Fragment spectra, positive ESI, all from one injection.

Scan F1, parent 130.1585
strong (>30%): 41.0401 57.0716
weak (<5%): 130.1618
Ion formula C8H20N+; adduct and structure open. A better scan would help confirm this. Much of the strong signal is not assigned to this ion. Observed at 74.1 min.

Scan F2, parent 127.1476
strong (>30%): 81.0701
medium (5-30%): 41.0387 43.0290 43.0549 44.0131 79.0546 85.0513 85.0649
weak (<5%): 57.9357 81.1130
Ion formula probably C9H19+. This spectrum alone may not be enough to confirm it. Much of the strong signal is not assigned to this ion. Observed at 74.4 min.

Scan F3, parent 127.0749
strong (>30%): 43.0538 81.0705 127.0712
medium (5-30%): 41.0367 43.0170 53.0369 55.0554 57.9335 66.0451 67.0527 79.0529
Precursor loses CH2O2 to 81.0705, C2H4O2 to 67.0527. Ion formula probably C7H11O2+. This spectrum alone may not be enough to confirm it. Observed at 74.4 min.

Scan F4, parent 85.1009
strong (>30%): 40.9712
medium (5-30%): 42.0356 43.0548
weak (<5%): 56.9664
Precursor loses C3H6 to 43.0548. Ion formula probably C6H13+. Much of the strong signal is not assigned to this ion. Observed at 74.5 min.

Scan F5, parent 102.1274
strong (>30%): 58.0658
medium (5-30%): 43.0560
C6H16N+; most likely C6H15N as [M+H]+. No structure assigned. A better scan would help confirm this. Observed at 74.7 min.
Chance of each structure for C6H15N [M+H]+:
hexylamine, CCCCCCN (34%)
other (66%)

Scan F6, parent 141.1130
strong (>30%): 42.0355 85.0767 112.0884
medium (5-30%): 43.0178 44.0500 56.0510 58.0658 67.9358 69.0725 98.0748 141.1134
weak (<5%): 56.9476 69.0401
Ion formula C6H13N4+; adduct and structure open. This ion alone may not settle the call. Observed at 74.8 min.

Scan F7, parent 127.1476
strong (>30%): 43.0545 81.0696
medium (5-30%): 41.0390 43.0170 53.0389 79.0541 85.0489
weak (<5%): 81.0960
Ion formula C9H19+; adduct and structure open. Much of the strong signal is not assigned to this ion. Observed at 75.0 min.

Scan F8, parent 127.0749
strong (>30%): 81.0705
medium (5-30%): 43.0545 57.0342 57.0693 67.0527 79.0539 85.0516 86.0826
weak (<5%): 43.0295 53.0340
Precursor loses CH2O2 to 81.0705. C7H11O2+; most likely C7H10O2 as [M+H]+. No structure assigned. Observed at 75.0 min.

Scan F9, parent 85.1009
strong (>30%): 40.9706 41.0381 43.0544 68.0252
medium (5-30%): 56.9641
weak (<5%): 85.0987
Precursor loses C3H6 to 43.0544. Fragment formulas: 43.0544 C3H7+, 41.0381 C3H5+. Ion formula probably C6H13+. Observed at 75.0 min.

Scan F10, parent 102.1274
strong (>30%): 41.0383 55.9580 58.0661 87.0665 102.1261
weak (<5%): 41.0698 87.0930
Fragment formulas: 58.0661 C3H8N+, 41.0383 C3H5+. C6H16N+; most likely C6H15N as [M+H]+. No structure assigned. Class: Organonitrogen compounds. Observed at 75.3 min.

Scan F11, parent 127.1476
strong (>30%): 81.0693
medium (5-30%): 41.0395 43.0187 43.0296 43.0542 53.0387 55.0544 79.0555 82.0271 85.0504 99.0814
Ion formula C9H19+; adduct and structure open. Much of the strong signal is not assigned to this ion. Observed at 75.5 min.

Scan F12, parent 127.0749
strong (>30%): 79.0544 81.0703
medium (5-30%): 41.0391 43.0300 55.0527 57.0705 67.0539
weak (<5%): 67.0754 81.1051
Precursor loses CH2O2 to 81.0703, C2H4O2 to 67.0539. C7H11O2+; most likely C7H10O2 as [M+H]+. No structure assigned. Observed at 75.5 min.

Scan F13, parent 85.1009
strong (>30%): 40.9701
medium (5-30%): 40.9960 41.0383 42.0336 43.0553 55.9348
Assigned ions: 43.0553 C3H7+, 41.0383 C3H5+. Ion formula C6H13+; adduct and structure open. Much of the strong signal is not assigned to this ion. Observed at 75.6 min.

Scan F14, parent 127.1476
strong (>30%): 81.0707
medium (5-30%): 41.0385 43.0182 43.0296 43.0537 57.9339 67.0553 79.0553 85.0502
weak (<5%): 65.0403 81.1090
Assigned ions: 43.0537 C3H7+, 41.0385 C3H5+. Ion formula C9H19+; adduct and structure open. Much of the strong signal is not assigned to this ion. Observed at 76.0 min.

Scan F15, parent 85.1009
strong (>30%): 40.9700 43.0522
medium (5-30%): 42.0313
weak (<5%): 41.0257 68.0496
Ion formula probably C6H13+. Much of the strong signal is not assigned to this ion. Observed at 76.1 min.

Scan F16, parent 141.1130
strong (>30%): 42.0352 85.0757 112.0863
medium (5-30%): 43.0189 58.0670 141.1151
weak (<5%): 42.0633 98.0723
Ion formula probably C6H13N4+. This ion alone may not settle the call. Observed at 76.4 min.

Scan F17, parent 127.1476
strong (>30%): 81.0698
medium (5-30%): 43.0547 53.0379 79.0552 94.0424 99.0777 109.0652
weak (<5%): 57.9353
Ion formula probably C9H19+. This spectrum alone may not be enough to confirm it. Much of the strong signal is not assigned to this ion. Observed at 76.5 min.

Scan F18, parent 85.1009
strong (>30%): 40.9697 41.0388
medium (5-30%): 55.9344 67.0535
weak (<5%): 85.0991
Ion formula C6H13+; adduct and structure open. Much of the strong signal is not assigned to this ion. Observed at 76.6 min.

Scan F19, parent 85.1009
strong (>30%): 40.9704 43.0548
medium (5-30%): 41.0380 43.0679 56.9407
Precursor loses C3H6 to 43.0548. Main product ions: 43.0548 C3H7+, 41.0380 C3H5+. Ion formula C6H13+; adduct and structure open. Much of the strong signal is not assigned to this ion. Observed at 77.0 min.

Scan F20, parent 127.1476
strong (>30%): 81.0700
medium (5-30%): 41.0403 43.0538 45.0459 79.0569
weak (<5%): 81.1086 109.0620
Ion formula probably C9H19+. This spectrum alone may not be enough to confirm it. Much of the strong signal is not assigned to this ion. Observed at 77.1 min.

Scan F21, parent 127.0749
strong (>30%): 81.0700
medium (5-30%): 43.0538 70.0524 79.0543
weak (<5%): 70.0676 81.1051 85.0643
Precursor loses CH2O2 to 81.0700. C7H11O2+; most likely C7H10O2 as [M+H]+. No structure assigned. Observed at 77.2 min.

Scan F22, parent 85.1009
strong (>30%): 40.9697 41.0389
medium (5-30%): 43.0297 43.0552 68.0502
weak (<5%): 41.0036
Ion formula C6H13+; adduct and structure open. Much of the strong signal is not assigned to this ion. Observed at 77.2 min.

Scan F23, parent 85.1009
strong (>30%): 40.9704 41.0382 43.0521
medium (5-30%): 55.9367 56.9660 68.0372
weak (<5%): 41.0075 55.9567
Ion formula C6H13+; adduct and structure open. Much of the strong signal is not assigned to this ion. Observed at 77.4 min.

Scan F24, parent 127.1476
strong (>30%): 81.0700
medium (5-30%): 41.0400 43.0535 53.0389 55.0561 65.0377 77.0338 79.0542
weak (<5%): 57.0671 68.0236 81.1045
Ion formula probably C9H19+. This spectrum alone may not be enough to confirm it. Much of the strong signal is not assigned to this ion. Observed at 77.7 min.

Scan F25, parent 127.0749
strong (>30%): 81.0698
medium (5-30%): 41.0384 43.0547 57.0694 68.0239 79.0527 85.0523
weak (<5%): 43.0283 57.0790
Precursor loses CH2O2 to 81.0698. C7H11O2+; most likely C7H10O2 as [M+H]+. No structure assigned. Observed at 77.7 min.

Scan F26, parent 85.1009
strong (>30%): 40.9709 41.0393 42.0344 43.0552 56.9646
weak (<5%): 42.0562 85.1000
Precursor loses C3H6 to 43.0552. Ion formula C6H13+; adduct and structure open. Observed at 78.0 min.

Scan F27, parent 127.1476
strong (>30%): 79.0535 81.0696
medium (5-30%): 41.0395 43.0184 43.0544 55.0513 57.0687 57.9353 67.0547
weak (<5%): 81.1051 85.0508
Main product ions: 43.0544 C3H7+, 41.0395 C3H5+. Ion formula C9H19+; adduct and structure open. Much of the strong signal is not assigned to this ion. Observed at 78.2 min.

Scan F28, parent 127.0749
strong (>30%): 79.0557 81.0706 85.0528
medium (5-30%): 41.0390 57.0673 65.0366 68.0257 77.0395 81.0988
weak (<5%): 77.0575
Precursor loses CH2O2 to 81.0706. C7H11O2+; most likely C7H10O2 as [M+H]+. No structure assigned. A better scan would help confirm this. Observed at 78.2 min.

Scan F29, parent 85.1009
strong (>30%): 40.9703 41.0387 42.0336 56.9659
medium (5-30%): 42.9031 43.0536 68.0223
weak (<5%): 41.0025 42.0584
Precursor loses C3H6 to 43.0536. Fragments: 43.0536 C3H7+, 41.0387 C3H5+. Ion formula C6H13+; adduct and structure open. Much of the strong signal is not assigned to this ion. Observed at 78.6 min.

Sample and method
Sample origin: Homo sapiens
Acquired on: 6545 Q-TOF LC/MS
Sample: blank injection
Study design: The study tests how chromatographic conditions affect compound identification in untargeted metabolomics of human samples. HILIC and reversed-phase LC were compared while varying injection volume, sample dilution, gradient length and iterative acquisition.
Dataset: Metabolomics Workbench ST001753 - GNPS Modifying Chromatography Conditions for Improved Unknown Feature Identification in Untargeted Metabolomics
Keywords: GNPS
MassIVE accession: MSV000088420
